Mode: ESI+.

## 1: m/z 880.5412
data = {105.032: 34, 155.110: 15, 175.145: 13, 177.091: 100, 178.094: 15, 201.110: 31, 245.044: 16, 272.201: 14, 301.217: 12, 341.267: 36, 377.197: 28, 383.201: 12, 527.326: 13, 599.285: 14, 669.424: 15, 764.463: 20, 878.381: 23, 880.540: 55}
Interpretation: Ion formula probably C47H78NO14+. This scan alone may not settle the call. Retention 8.6 min.
Peak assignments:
- 880.540 C47H78NO14+ precursor
- 764.463 C45H66NO9+
- 341.267 C20H37O4+
- 301.217 C20H29O2+
- 272.201 C18H26NO+
- 245.044 C13H9O5+
- 201.110 C10H17O4+
- 177.091 C11H13O2+
- 175.145 C13H19+
- 105.032 C7H5O+

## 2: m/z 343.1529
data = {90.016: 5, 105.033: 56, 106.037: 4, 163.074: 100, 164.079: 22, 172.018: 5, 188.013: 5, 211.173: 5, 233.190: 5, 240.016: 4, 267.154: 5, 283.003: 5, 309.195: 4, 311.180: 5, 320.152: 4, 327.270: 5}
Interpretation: [M+H]+ of C20H22O5; a weak lead is Di(propylene glycol) dibenzoate, CC(COCC(C)OC(=O)c1ccccc1)OC(=O)c1ccccc1 or something close to it. This scan alone may not settle the call. Retention 8.6 min.
Peak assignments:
- 163.074 C10H11O2+
- 105.033 C7H5O+
Ranked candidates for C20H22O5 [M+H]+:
- Di(propylene glycol) dibenzoate, CC(COCC(C)OC(=O)c1ccccc1)OC(=O)c1ccccc1 (46%)
- 3-(3-benzoyloxypropoxy)propyl benzoate, O=C(OCCCOCCCOC(=O)c1ccccc1)c1ccccc1 (10%)
- 2-(2-benzoyloxypropoxy)propyl benzoate, CC(COC(=O)c1ccccc1)OCC(C)OC(=O)c1ccccc1 (8%)
- other (36%)

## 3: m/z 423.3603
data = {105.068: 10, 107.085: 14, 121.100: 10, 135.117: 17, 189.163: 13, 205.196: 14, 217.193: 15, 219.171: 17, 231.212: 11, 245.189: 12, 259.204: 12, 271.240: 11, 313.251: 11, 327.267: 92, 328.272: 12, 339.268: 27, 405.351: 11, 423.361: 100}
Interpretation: Ion C30H47O+, likely [M+H]+ of C30H46O; structure open. Retention 8.5 min.
Peak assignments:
- 423.361 C30H47O+ precursor
- 405.351 C30H45+ (loss of H2O)
- 339.268 C24H35O+ (loss of C6H12)
- 327.267 C23H35O+ (loss of C7H12)
- 313.251 C22H33O+
- 271.240 C20H31+
- 259.204 C18H27O+
- 245.189 C17H25O+
- 219.171 C15H23O+
- 217.193 C16H25+
- 205.196 C15H25+
- 189.163 C14H21+
- 135.117 C10H15+
- 121.100 C9H13+
- 107.085 C8H11+
- 105.068 C8H9+

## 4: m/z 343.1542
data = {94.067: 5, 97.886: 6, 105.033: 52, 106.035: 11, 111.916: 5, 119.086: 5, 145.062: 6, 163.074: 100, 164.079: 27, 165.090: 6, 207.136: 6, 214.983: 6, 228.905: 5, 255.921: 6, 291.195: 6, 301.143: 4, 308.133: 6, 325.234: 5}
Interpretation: Tentatively Di(propylene glycol) dibenzoate, CC(COCC(C)OC(=O)c1ccccc1)OC(=O)c1ccccc1 (C20H22O5, [M+H]+). This scan alone may not settle the call. Retention 9.2 min.
Peak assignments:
- 301.143 C18H21O4+ (loss of C2H2O)
- 207.136 C13H19O2+
- 165.090 C10H13O2+
- 163.074 C10H11O2+
- 119.086 C9H11+
- 105.033 C7H5O+
Ranked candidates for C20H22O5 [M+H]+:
- Di(propylene glycol) dibenzoate, CC(COCC(C)OC(=O)c1ccccc1)OC(=O)c1ccccc1 (62%)
- 2-(2-benzoyloxypropoxy)propyl benzoate, CC(COC(=O)c1ccccc1)OCC(C)OC(=O)c1ccccc1 (8%)
- 3-(3-benzoyloxypropoxy)propyl benzoate, O=C(OCCCOCCCOC(=O)c1ccccc1)c1ccccc1 (8%)
- other (22%)

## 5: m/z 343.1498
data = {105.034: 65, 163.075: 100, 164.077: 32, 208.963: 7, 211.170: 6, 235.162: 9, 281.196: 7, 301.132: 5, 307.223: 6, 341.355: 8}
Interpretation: [M+H]+ of C20H22O5; a weak lead is Di(propylene glycol) dibenzoate, CC(COCC(C)OC(=O)c1ccccc1)OC(=O)c1ccccc1 or something close to it. This scan alone may not settle the call. Retention 8.4 min.
Peak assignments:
- 163.075 C10H11O2+
- 105.034 C7H5O+
Ranked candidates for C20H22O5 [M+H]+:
- Di(propylene glycol) dibenzoate, CC(COCC(C)OC(=O)c1ccccc1)OC(=O)c1ccccc1 (38%)
- 3-(3-benzoyloxypropoxy)propyl benzoate, O=C(OCCCOCCCOC(=O)c1ccccc1)c1ccccc1 (9%)
- 2-(2-benzoyloxypropoxy)propyl benzoate, CC(COC(=O)c1ccccc1)OCC(C)OC(=O)c1ccccc1 (6%)
- other (47%)

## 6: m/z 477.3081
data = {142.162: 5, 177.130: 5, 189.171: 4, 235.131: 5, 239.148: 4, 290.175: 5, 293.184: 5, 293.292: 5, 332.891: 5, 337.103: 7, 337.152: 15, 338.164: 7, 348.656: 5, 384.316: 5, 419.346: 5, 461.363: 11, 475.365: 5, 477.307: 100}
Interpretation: The ion is C26H47NaO4P+. This scan alone may not settle the call. Retention 8.8 min.

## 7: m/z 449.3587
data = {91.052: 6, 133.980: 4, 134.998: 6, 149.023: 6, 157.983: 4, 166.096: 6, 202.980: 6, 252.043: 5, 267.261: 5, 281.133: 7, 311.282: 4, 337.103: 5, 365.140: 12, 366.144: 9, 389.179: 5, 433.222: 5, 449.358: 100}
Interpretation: The ion is C26H50NaO4+. Another ion of the same compound would help confirm this. Retention 9.2 min.

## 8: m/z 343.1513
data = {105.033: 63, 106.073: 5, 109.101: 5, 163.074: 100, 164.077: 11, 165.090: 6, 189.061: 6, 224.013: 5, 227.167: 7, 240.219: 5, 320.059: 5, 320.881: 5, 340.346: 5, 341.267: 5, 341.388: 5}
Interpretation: Tentatively Di(propylene glycol) dibenzoate, CC(COCC(C)OC(=O)c1ccccc1)OC(=O)c1ccccc1 (C20H22O5, [M+H]+). This scan alone may not settle the call. Retention 8.6 min.
Peak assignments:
- 165.090 C10H13O2+
- 163.074 C10H11O2+
- 109.101 C8H13+
- 105.033 C7H5O+
Ranked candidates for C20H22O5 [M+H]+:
- Di(propylene glycol) dibenzoate, CC(COCC(C)OC(=O)c1ccccc1)OC(=O)c1ccccc1 (57%)
- 3-(3-benzoyloxypropoxy)propyl benzoate, O=C(OCCCOCCCOC(=O)c1ccccc1)c1ccccc1 (10%)
- 2-(2-benzoyloxypropoxy)propyl benzoate, CC(COC(=O)c1ccccc1)OCC(C)OC(=O)c1ccccc1 (8%)
- 3-(2-benzoyloxypropoxy)propyl benzoate, CC(COCCCOC(=O)c1ccccc1)OC(=O)c1ccccc1 (3%)
- other (22%)

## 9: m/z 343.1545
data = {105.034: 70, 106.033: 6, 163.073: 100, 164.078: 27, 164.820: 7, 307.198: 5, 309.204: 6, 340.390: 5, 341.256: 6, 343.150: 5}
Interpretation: [M+H]+ of C20H22O5; a weak lead is Di(propylene glycol) dibenzoate, CC(COCC(C)OC(=O)c1ccccc1)OC(=O)c1ccccc1 or something close to it. This scan alone may not settle the call. Retention 8.6 min.
Peak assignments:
- 343.150 C20H23O5+ precursor
- 163.073 C10H11O2+
- 105.034 C7H5O+
Ranked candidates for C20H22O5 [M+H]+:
- Di(propylene glycol) dibenzoate, CC(COCC(C)OC(=O)c1ccccc1)OC(=O)c1ccccc1 (46%)
- 3-(3-benzoyloxypropoxy)propyl benzoate, O=C(OCCCOCCCOC(=O)c1ccccc1)c1ccccc1 (9%)
- 2-(2-benzoyloxypropoxy)propyl benzoate, CC(COC(=O)c1ccccc1)OCC(C)OC(=O)c1ccccc1 (7%)
- other (38%)

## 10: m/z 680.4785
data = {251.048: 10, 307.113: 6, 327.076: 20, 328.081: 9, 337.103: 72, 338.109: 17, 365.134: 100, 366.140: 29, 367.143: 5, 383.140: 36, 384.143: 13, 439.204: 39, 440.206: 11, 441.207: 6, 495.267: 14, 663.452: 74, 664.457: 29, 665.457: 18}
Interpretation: Ion formula probably C42H67NO4P+. This scan alone may not settle the call. Retention 8.9 min.

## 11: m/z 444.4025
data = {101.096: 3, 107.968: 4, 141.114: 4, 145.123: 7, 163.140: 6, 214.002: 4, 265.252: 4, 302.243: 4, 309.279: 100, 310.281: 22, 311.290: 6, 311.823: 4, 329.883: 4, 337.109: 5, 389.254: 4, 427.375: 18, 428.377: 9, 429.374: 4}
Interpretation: The ion is C26H54NO4+. Some main peaks are unassigned, so the spectrum may be mixed. Retention 9.2 min.

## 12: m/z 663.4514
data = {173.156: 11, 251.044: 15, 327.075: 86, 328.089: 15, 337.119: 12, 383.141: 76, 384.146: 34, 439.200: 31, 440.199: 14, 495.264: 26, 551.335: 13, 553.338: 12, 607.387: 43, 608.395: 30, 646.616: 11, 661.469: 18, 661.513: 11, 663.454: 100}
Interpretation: Ion formula probably C42H64O4P+. Retention 8.9 min.
Peak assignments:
- 663.454 C42H64O4P+ precursor
- 607.387 C38H56O4P+ (loss of C4H8)
- 553.338 C34H50O4P+
- 495.264 C30H40O4P+
- 439.200 C26H32O4P+
- 383.141 C22H24O4P+
- 251.044 C12H12O4P+
Ranked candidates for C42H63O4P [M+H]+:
- Tris(2,4-di-tert-butylphenyl)phosphate, CC(C)(C)c1ccc(OP(=O)(Oc2ccc(C(C)(C)C)cc2C(C)(C)C)Oc2ccc(C(C)(C)C)cc2C(C)(C)C)c(C(C)(C)C)c1 (15%)
- tris[4-(2,4,4-trimethylpentan-2-yl)phenyl] phosphate, CC(C)(C)CC(C)(C)c1ccc(OP(=O)(Oc2ccc(C(C)(C)CC(C)(C)C)cc2)Oc2ccc(C(C)(C)CC(C)(C)C)cc2)cc1 (3%)
- other (82%)

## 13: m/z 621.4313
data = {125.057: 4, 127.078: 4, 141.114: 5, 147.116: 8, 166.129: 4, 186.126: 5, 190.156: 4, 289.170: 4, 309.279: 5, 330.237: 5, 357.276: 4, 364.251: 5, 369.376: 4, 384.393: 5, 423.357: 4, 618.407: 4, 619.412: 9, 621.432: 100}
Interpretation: Ion C34H62NaO8+, likely [M+Na]+ of C34H62O8; structure open. Another ion of the same compound would help confirm this. Retention 8.9 min.
Peak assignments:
- 621.432 C34H62NaO8+ precursor
- 423.357 C28H48NaO+
- 357.276 C22H38NaO2+
- 309.279 C20H37O2+
- 147.116 C11H15+

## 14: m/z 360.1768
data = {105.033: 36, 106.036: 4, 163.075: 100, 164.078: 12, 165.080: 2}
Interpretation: [M+NH4]+ of C20H22O5; probably Di(propylene glycol) dibenzoate, CC(COCC(C)OC(=O)c1ccccc1)OC(=O)c1ccccc1 or a near isomer. Retention 9.1 min.
Peak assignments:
- 163.075 C10H11O2+
- 105.033 C7H5O+
Ranked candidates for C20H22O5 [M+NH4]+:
- Di(propylene glycol) dibenzoate, CC(COCC(C)OC(=O)c1ccccc1)OC(=O)c1ccccc1 (34%)
- 2-(2-benzoyloxypropoxy)propyl benzoate, CC(COC(=O)c1ccccc1)OCC(C)OC(=O)c1ccccc1 (14%)
- 2-(1-benzoyloxypropan-2-yloxy)propyl benzoate, CC(COC(=O)c1ccccc1)OC(C)COC(=O)c1ccccc1 (6%)
- 3-(3-benzoyloxypropoxy)propyl benzoate, O=C(OCCCOCCCOC(=O)c1ccccc1)c1ccccc1 (4%)
- other (42%)

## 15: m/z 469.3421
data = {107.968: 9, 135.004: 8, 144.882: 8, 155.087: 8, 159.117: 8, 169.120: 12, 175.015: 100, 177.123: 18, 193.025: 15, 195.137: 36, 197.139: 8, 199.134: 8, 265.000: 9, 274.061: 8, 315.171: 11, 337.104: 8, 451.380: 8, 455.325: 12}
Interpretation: Ion C27H50O4P+, likely [M+H]+ of C27H49O4P; structure open. This scan alone may not settle the call. Retention 9.0 min.
Peak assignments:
- 455.325 C26H48O4P+ (loss of CH2)
- 315.171 C16H28O4P+
- 159.117 C12H15+
Ranked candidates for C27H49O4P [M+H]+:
- CC(C)CCCCCCCCOP(=O)(OCCCCCCCC(C)C)Oc1ccccc1 (in silico) (9%)
- CCCCCCCCCCCOP(=O)(OCCCCCCCCCC)Oc1ccccc1 (in silico) (4%)
- other (87%)

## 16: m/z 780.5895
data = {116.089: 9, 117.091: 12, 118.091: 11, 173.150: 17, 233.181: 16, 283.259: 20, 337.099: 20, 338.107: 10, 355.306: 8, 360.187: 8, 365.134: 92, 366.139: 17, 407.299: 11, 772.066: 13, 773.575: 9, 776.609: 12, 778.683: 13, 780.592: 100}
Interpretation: Ion formula probably C45H83NO7P+. Retention 8.8 min.

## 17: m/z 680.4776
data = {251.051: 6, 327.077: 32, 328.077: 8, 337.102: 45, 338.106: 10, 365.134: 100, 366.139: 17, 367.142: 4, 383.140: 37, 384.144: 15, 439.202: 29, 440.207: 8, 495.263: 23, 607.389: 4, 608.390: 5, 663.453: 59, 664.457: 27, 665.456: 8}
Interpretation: Ion formula probably C42H67NO4P+. This scan alone may not settle the call. Retention 8.9 min.
Peak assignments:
- 663.453 C42H64O4P+ (loss of NH3)
- 608.390 C37H55NO4P+ (loss of C5H12)
- 607.389 C38H56O4P+ (loss of C4H11N)
- 495.263 C30H40O4P+
- 439.202 C26H32O4P+
- 383.140 C22H24O4P+

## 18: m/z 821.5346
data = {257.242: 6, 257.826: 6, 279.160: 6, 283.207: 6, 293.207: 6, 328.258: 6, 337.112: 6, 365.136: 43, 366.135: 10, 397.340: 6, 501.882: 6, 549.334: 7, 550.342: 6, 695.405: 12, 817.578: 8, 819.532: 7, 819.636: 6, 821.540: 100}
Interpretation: Ion formula probably C44H78NaO12+. Another ion of the same compound would help confirm this. Retention 9.0 min.
Peak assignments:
- 821.540 C44H78NaO12+ precursor
- 283.207 C20H27O+
- 279.160 C16H23O4+

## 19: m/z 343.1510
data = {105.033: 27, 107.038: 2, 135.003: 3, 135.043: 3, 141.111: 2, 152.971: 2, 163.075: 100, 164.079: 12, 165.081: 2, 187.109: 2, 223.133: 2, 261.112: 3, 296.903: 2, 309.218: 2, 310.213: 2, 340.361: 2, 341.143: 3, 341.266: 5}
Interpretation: [M+H]+ of C20H22O5; probably Di(propylene glycol) dibenzoate, CC(COCC(C)OC(=O)c1ccccc1)OC(=O)c1ccccc1 or a near isomer. Retention 9.1 min.
Peak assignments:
- 163.075 C10H11O2+
- 105.033 C7H5O+
Ranked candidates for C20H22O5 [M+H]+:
- Di(propylene glycol) dibenzoate, CC(COCC(C)OC(=O)c1ccccc1)OC(=O)c1ccccc1 (31%)
- 2-(2-benzoyloxypropoxy)propyl benzoate, CC(COC(=O)c1ccccc1)OCC(C)OC(=O)c1ccccc1 (11%)
- 3-(3-benzoyloxypropoxy)propyl benzoate, O=C(OCCCOCCCOC(=O)c1ccccc1)c1ccccc1 (10%)
- 2-(1-benzoyloxypropan-2-yloxy)propyl benzoate, CC(COC(=O)c1ccccc1)OC(C)COC(=O)c1ccccc1 (9%)
- other (39%)

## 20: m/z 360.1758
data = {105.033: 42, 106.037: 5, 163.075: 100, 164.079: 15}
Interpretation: [M+NH4]+ of C20H22O5; probably Di(propylene glycol) dibenzoate, CC(COCC(C)OC(=O)c1ccccc1)OC(=O)c1ccccc1 or a near isomer. Retention 8.8 min.
Peak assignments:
- 163.075 C10H11O2+
- 105.033 C7H5O+
Ranked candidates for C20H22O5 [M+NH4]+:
- Di(propylene glycol) dibenzoate, CC(COCC(C)OC(=O)c1ccccc1)OC(=O)c1ccccc1 (34%)
- 2-(2-benzoyloxypropoxy)propyl benzoate, CC(COC(=O)c1ccccc1)OCC(C)OC(=O)c1ccccc1 (14%)
- 2-(1-benzoyloxypropan-2-yloxy)propyl benzoate, CC(COC(=O)c1ccccc1)OC(C)COC(=O)c1ccccc1 (6%)
- 3-(3-benzoyloxypropoxy)propyl benzoate, O=C(OCCCOCCCOC(=O)c1ccccc1)c1ccccc1 (4%)
- other (42%)

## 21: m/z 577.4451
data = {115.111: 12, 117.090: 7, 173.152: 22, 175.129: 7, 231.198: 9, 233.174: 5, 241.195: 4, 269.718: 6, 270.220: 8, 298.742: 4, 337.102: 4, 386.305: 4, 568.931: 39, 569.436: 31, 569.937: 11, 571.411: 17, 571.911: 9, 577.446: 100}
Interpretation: Ion formula probably C35H61O6+. Another ion of the same compound would help confirm this. Retention 8.7 min.

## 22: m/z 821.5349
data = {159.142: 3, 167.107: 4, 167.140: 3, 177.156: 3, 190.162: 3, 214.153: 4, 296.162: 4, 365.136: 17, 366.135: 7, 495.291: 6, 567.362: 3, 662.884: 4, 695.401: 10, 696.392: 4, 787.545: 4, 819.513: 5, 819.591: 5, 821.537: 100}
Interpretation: Ion C44H78NaO12+, likely [M+Na]+ of C44H78O12; structure open. Another ion of the same compound would help confirm this. Retention 9.1 min.
Peak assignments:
- 821.537 C44H78NaO12+ precursor
- 695.401 C35H60NaO12+
- 167.107 C10H15O2+

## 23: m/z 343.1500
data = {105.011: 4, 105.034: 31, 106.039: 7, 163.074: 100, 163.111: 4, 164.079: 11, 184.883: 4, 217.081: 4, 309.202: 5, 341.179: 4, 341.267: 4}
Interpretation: [M+H]+ of C20H22O5; a weak lead is Di(propylene glycol) dibenzoate, CC(COCC(C)OC(=O)c1ccccc1)OC(=O)c1ccccc1 or something close to it. This scan alone may not settle the call. Retention 8.4 min.
Peak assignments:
- 163.111 C11H15O+
- 163.074 C10H11O2+
- 105.034 C7H5O+
Ranked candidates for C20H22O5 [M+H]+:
- Di(propylene glycol) dibenzoate, CC(COCC(C)OC(=O)c1ccccc1)OC(=O)c1ccccc1 (38%)
- 3-(3-benzoyloxypropoxy)propyl benzoate, O=C(OCCCOCCCOC(=O)c1ccccc1)c1ccccc1 (9%)
- 2-(2-benzoyloxypropoxy)propyl benzoate, CC(COC(=O)c1ccccc1)OCC(C)OC(=O)c1ccccc1 (6%)
- other (47%)

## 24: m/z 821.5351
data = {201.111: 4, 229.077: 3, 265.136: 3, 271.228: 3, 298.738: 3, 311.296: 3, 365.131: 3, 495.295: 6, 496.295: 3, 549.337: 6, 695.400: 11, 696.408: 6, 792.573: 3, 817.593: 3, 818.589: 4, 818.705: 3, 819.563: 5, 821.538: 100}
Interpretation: Ion C44H78NaO12+, likely [M+Na]+ of C44H78O12; structure open. Another ion of the same compound would help confirm this. Retention 9.1 min.
Peak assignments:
- 821.538 C44H78NaO12+ precursor
- 695.400 C35H60NaO12+
- 311.296 C20H39O2+
- 271.228 C16H31O3+
- 265.136 C13H22NaO4+
- 201.111 C10H17O4+

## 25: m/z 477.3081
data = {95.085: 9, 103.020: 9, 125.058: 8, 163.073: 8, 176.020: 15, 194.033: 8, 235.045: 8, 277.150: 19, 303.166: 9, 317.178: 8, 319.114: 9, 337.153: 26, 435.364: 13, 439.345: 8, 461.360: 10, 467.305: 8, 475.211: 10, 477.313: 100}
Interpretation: The ion is C26H47NaO4P+. This scan alone may not settle the call. Retention 8.8 min.

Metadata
Sample origin: Homo sapiens
Mass spectrometer: maXis
Material: skin swab
Project: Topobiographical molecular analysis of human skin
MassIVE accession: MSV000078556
